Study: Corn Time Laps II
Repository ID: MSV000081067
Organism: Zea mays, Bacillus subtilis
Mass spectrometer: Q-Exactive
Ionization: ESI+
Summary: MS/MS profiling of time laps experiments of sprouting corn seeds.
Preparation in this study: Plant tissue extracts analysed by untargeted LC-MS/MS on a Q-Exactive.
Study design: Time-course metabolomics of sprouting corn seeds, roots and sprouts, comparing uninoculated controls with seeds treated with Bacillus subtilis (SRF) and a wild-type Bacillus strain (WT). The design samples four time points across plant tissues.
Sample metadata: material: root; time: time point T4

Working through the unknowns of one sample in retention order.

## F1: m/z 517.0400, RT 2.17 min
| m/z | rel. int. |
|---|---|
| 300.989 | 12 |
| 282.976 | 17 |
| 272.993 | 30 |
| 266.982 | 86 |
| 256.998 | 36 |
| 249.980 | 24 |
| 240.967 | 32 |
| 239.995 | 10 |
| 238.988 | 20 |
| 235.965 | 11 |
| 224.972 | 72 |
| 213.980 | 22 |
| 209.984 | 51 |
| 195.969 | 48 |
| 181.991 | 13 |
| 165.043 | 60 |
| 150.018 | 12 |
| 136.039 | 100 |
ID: Formula: undetermined. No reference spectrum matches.

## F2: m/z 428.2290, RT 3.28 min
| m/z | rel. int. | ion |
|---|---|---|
| 261.847 | 4 |  |
| 249.149 | 13 | C15H21O3+ |
| 231.138 | 100 | C15H19O2+ |
| 224.126 | 3 |  |
| 213.128 | 14 | C15H17O+ |
| 210.788 | 3 |  |
| 203.107 | 6 | C13H15O2+ |
| 202.842 | 4 |  |
| 185.133 | 6 | C14H17+ |
| 175.077 | 4 |  |
| 143.086 | 4 |  |
| 123.150 | 3 |  |
| 109.101 | 4 |  |
| 105.070 | 5 | C8H9+ |
| 93.070 | 3 |  |
| 91.055 | 5 | C7H7+ |
| 89.060 | 3 |  |
ID: Ion C21H34NO8+, likely [M+NH4]+ of C21H30O8; structure open. This scan alone may not settle the call. Estimated probability 0.88.

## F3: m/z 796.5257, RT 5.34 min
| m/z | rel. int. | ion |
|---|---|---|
| 796.524 | 16 | precursor |
| 737.450 | 28 | C39H71KO8P+ loss of C3H9N |
| 184.073 | 100 |  |
| 162.956 | 32 | C2H5KO4P+ |
| 146.982 | 13 |  |
| 95.086 | 4 | C7H11+ |
| 86.097 | 41 | C5H12N+ |
| 81.070 | 3 |  |
ID: Tentative composition C42H80KNO8P+. This ion alone may not settle the call. Estimated probability 0.54.

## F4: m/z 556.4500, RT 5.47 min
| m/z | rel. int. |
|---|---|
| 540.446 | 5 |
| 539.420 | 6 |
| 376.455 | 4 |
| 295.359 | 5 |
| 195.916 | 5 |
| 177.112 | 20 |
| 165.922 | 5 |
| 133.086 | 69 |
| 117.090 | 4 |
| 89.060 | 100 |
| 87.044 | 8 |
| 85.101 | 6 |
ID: By mass alone: 89.060 C4H9O2+, 87.044 C4H7O2+, 85.101 C6H13+. Possible markers: 89.060 (polyethylene glycol unit). Formula: undetermined. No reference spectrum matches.

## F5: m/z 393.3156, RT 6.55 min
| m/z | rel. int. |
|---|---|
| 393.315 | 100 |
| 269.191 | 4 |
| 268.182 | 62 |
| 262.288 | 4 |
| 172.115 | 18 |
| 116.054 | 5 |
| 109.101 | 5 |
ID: Formula candidates: C28H41O+ (score 0.72, explains 60%). If C28H41O+: assigned ions: 269.191 C19H25O+, 109.101 C8H13+. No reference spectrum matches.
